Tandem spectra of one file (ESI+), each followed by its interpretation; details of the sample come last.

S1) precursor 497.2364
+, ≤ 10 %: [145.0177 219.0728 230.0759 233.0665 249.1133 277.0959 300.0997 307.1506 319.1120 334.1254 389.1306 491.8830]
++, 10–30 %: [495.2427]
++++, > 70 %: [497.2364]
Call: Ion formula C20H42KO11+; adduct and structure open. This ion alone may not settle the call. RT 2.6 min.

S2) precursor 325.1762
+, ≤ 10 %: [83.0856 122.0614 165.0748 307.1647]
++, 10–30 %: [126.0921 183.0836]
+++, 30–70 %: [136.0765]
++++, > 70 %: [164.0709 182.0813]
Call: Likely formula C16H24N2O5 ([M+H]+, ion C16H25N2O5+). This scan alone may not settle the call. Estimated probability 0.71. RT 2.7 min.
Peaks: 182.0813 C9H12NO3+; 164.0709 C9H10NO2+; 136.0765 C8H10NO+; 126.0921 C7H12NO+; 83.0856 C6H11+

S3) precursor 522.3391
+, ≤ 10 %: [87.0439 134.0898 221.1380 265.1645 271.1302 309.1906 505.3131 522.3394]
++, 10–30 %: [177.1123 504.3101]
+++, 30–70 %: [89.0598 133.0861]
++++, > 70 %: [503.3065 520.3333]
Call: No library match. No confident formula. Low-mass fragments fit 89.0598 C4H9O2+. Possible markers: 89.0598 (polyethylene glycol unit). RT 2.7 min.

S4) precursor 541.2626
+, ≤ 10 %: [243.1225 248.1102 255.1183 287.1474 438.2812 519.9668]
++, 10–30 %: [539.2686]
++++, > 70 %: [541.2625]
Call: Tentative composition C22H46KO12+. This ion alone may not settle the call. RT 2.7 min.

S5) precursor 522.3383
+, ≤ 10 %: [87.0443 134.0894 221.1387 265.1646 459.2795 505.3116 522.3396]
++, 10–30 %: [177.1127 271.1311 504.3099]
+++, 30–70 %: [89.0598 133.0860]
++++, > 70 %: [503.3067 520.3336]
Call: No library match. No confident formula. Low-mass fragments fit 89.0598 C4H9O2+. Possible markers: 89.0598 (polyethylene glycol unit). RT 2.7 min.

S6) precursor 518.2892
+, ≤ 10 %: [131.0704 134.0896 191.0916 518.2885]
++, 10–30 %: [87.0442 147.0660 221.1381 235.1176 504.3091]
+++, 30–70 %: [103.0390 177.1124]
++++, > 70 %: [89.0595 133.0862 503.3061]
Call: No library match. No confident formula. Low-mass fragments fit 131.0704 C6H11O3+, 103.0390 C4H7O3+, 89.0595 C4H9O2+, 87.0442 C4H7O2+. Possible markers: 89.0595 (polyethylene glycol unit). RT 2.8 min.

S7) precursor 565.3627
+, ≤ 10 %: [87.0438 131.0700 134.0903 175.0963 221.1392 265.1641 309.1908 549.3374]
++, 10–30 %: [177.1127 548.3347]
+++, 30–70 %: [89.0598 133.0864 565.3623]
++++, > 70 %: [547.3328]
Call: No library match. No confident formula. Low-mass fragments fit 89.0598 C4H9O2+. Possible markers: 89.0598 (polyethylene glycol unit). RT 2.8 min.

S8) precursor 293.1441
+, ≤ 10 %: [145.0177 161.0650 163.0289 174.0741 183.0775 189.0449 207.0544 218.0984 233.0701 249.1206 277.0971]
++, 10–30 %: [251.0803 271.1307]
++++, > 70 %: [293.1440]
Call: Reads as calcium adduct ion (CaC15H25O3+). Estimated probability 0.55. RT 2.8 min.

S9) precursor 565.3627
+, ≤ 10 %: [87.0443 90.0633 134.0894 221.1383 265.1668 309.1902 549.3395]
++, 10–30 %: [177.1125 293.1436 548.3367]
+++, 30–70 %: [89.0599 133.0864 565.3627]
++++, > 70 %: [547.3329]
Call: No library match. No confident formula. Low-mass fragments fit 89.0599 C4H9O2+. Possible markers: 89.0599 (polyethylene glycol unit). RT 2.8 min.

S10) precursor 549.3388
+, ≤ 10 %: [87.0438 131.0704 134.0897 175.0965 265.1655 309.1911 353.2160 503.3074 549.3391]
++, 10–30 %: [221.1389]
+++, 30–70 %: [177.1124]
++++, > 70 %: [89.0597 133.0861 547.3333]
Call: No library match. No confident formula. Low-mass fragments fit 131.0704 C6H11O3+, 89.0597 C4H9O2+, 87.0438 C4H7O2+. Possible markers: 89.0597 (polyethylene glycol unit). RT 2.8 min.

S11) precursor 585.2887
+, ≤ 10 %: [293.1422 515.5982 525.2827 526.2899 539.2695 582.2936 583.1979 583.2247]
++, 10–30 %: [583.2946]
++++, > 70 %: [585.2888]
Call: Tentative composition C24H50KO13+. This scan alone may not settle the call. RT 2.8 min.

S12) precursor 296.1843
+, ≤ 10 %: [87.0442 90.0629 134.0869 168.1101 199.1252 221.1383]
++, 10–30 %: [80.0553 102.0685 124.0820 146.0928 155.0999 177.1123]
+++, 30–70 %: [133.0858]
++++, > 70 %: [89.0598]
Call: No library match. No confident formula. Low-mass fragments fit 146.0928 C5H12N3O2+, 89.0598 C4H9O2+. Possible markers: 89.0598 (polyethylene glycol unit). RT 2.9 min.

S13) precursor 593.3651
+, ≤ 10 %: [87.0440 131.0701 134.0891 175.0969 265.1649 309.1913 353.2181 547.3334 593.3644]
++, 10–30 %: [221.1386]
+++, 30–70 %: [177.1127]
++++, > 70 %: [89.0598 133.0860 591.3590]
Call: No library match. No confident formula. Low-mass fragments fit 131.0701 C6H11O3+, 89.0598 C4H9O2+, 87.0440 C4H7O2+. Possible markers: 89.0598 (polyethylene glycol unit). RT 2.9 min.

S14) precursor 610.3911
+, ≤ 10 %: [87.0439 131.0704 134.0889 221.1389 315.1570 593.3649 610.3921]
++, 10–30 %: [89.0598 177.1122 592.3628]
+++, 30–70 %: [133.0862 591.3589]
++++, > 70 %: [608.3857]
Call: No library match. No confident formula. Low-mass fragments fit 89.0598 C4H9O2+. Possible markers: 89.0598 (polyethylene glycol unit). RT 2.9 min.

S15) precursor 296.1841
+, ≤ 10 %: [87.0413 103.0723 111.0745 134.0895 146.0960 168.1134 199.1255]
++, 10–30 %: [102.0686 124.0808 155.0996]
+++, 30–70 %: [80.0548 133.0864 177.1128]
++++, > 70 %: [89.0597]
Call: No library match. No confident formula. Low-mass fragments fit 89.0597 C4H9O2+. Possible markers: 89.0597 (polyethylene glycol unit). RT 2.9 min.

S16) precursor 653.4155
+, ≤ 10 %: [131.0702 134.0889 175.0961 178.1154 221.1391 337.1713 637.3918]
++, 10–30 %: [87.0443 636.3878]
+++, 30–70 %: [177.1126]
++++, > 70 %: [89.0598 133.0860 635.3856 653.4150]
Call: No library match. No confident formula. Low-mass fragments fit 131.0702 C6H11O3+, 89.0598 C4H9O2+, 87.0443 C4H7O2+. Possible markers: 89.0598 (polyethylene glycol unit). RT 3.0 min.

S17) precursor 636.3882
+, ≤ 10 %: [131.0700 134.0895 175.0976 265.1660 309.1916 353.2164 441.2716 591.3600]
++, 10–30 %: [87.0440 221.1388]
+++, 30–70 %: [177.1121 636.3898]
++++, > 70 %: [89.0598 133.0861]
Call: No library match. No confident formula. Low-mass fragments fit 131.0700 C6H11O3+, 89.0598 C4H9O2+, 87.0440 C4H7O2+. Possible markers: 89.0598 (polyethylene glycol unit). RT 3.0 min.

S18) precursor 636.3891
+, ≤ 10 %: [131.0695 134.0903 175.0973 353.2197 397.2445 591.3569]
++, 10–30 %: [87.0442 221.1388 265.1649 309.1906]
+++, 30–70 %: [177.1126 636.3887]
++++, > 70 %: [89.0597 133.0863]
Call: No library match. No confident formula. Low-mass fragments fit 89.0597 C4H9O2+, 87.0442 C4H7O2+. Possible markers: 89.0597 (polyethylene glycol unit). RT 3.0 min.

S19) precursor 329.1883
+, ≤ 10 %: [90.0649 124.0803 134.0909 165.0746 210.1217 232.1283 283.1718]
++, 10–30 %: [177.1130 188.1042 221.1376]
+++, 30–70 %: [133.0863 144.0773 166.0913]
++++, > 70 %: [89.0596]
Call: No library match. No confident formula. Low-mass fragments fit 89.0596 C4H9O2+. Possible markers: 89.0596 (polyethylene glycol unit). RT 3.0 min.

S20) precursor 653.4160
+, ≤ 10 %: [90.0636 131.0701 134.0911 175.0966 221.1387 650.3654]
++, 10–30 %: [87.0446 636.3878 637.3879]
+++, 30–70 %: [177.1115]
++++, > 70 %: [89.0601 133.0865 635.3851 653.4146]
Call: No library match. No confident formula. Low-mass fragments fit 131.0701 C6H11O3+, 89.0601 C4H9O2+, 87.0446 C4H7O2+. Possible markers: 89.0601 (polyethylene glycol unit). RT 3.0 min.

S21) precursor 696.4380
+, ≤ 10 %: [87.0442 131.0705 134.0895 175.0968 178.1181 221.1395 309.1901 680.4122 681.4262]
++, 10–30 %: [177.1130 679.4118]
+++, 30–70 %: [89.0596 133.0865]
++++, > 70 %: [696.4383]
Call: [M+NH4]+ of C30H62O16, probably HO-PEG15-OH, OCCOCCOCCOCCOCCOCCOCCOCCOCCOCCOCCOCCOCCOCCOCCO. Class: Organooxygen compounds. Estimated probability 0.76. RT 3.0 min.
Peaks: 696.4383 C30H66NO16+ (precursor); 679.4118 C30H63O16+ loss of NH3; 221.1395 C10H21O5+ (piece *CCOCCOCCOCCOCCO); 177.1130 C8H17O4+ (piece *CCOCCOCCOCCO); 175.0968 C8H15O4+; 131.0705 C6H11O3+; 89.0596 C4H9O2+ (piece *CCOCCO); 87.0442 C4H7O2+
Ranked candidates for C30H62O16 [M+NH4]+: 76% HO-PEG15-OH, OCCOCCOCCOCCOCCOCCOCCOCCOCCOCCOCCOCCOCCOCCOCCO; 24% not listed

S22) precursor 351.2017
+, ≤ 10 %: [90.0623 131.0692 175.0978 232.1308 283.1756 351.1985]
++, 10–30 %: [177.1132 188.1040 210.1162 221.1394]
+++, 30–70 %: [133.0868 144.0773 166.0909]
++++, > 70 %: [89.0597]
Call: Likely formula C16H30O8 ([M+H]+, ion C16H31O8+). This scan alone may not settle the call. Estimated probability 0.72. RT 3.0 min.
Peaks: 351.1985 C16H31O8+ (precursor); 283.1756 C12H27O7+ loss of C4H4O; 221.1394 C10H21O5+; 177.1132 C8H17O4+; 89.0597 C4H9O2+

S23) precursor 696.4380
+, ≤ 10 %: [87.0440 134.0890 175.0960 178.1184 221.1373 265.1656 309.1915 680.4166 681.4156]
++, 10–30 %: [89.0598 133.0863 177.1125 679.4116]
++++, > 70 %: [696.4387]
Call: [M+NH4]+ of C30H62O16, probably HO-PEG15-OH, OCCOCCOCCOCCOCCOCCOCCOCCOCCOCCOCCOCCOCCOCCOCCO. Class: Organooxygen compounds. Estimated probability 0.76. RT 3.0 min.
Peaks: 696.4387 C30H66NO16+ (precursor); 679.4116 C30H63O16+ loss of NH3; 309.1915 C14H29O7+ (piece *CCOCCOCCOCCOCCOCCOCCO); 265.1656 C12H25O6+ (piece *CCOCCOCCOCCOCCOCCO); 177.1125 C8H17O4+ (piece *CCOCCOCCOCCO); 175.0960 C8H15O4+; 89.0598 C4H9O2+ (piece *CCOCCO); 87.0440 C4H7O2+
Ranked candidates for C30H62O16 [M+NH4]+: 76% HO-PEG15-OH, OCCOCCOCCOCCOCCOCCOCCOCCOCCOCCOCCOCCOCCOCCOCCO; 24% not listed

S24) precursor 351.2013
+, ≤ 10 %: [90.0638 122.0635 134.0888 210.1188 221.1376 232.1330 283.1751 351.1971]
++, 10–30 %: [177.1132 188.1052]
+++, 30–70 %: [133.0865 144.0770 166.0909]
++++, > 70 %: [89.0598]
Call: Likely formula C16H30O8 ([M+H]+, ion C16H31O8+). This scan alone may not settle the call. Estimated probability 0.72. RT 3.0 min.
Peaks: 283.1751 C12H27O7+ loss of C4H4O; 177.1132 C8H17O4+; 89.0598 C4H9O2+

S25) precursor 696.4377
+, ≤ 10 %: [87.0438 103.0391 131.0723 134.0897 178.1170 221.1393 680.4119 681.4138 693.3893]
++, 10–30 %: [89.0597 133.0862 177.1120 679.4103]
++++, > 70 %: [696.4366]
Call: [M+NH4]+ of C30H62O16, probably HO-PEG15-OH, OCCOCCOCCOCCOCCOCCOCCOCCOCCOCCOCCOCCOCCOCCOCCO. Class: Organooxygen compounds. Estimated probability 0.76. RT 3.0 min.
Peaks: 696.4366 C30H66NO16+ (precursor); 679.4103 C30H63O16+ loss of NH3; 221.1393 C10H21O5+ (piece *CCOCCOCCOCCOCCO); 177.1120 C8H17O4+ (piece *CCOCCOCCOCCO); 103.0391 C4H7O3+; 89.0597 C4H9O2+ (piece *CCOCCO); 87.0438 C4H7O2+
Ranked candidates for C30H62O16 [M+NH4]+: 76% HO-PEG15-OH, OCCOCCOCCOCCOCCOCCOCCOCCOCCOCCOCCOCCOCCOCCOCCO; 24% not listed

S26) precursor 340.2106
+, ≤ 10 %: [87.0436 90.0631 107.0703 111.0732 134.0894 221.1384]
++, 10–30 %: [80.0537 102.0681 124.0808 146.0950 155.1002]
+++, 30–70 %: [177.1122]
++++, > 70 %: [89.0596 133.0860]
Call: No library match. No confident formula. Low-mass fragments fit 89.0596 C4H9O2+. Possible markers: 89.0596 (polyethylene glycol unit). RT 3.0 min.

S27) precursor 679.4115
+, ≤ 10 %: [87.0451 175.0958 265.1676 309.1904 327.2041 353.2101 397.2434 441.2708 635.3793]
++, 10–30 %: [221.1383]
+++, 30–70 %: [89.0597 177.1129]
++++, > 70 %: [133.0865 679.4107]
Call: Tentatively HO-PEG15-OH, OCCOCCOCCOCCOCCOCCOCCOCCOCCOCCOCCOCCOCCOCCOCCO (C30H62O16, [M+H]+). Class: Organooxygen compounds. Estimated probability 0.69. RT 3.0 min.
Peaks: 679.4107 C30H63O16+ (precursor); 441.2708 C20H41O10+; 397.2434 C18H37O9+; 309.1904 C14H29O7+; 221.1383 C10H21O5+; 177.1129 C8H17O4+; 175.0958 C8H15O4+; 89.0597 C4H9O2+; 87.0451 C4H7O2+
Ranked candidates for C30H62O16 [M+H]+: 69% HO-PEG15-OH, OCCOCCOCCOCCOCCOCCOCCOCCOCCOCCOCCOCCOCCOCCOCCO; 31% not listed

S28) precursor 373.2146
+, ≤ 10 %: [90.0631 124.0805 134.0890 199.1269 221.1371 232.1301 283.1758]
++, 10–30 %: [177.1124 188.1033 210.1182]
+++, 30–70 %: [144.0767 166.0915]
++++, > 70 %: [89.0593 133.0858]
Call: Reads as magnesium adduct ion (MgC11H33N4O8+). Estimated probability 0.58. RT 3.1 min.

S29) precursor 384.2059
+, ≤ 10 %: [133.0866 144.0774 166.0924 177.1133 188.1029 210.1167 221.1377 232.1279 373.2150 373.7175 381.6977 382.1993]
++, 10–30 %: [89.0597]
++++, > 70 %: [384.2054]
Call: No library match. No confident formula. Low-mass fragments fit 144.0774 C5H10N3O2+, 89.0597 C4H9O2+. Possible markers: 89.0597 (polyethylene glycol unit). RT 3.1 min.

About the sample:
Source: Homo sapiens
Mass spectrometer: maXis
Study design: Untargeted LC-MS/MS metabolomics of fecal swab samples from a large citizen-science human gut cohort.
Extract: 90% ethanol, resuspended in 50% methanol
Clinical group: healthy
Material: feces
Dataset: AmericanGut3K dataset
